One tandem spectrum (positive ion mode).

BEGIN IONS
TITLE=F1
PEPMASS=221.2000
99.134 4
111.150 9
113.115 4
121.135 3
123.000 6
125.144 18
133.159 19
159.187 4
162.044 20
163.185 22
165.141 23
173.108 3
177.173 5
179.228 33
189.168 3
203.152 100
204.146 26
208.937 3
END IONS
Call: Ion formula probably C14H25N2+. This scan alone may not settle the call. Retention 10.2 min.

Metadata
Instrument: LTQ Velos ETD
Study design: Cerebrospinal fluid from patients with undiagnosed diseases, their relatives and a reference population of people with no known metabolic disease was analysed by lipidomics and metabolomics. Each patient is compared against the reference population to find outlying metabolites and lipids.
Method: LC-MS/MS lipidomics, positive mode
Run type: blank
Dataset: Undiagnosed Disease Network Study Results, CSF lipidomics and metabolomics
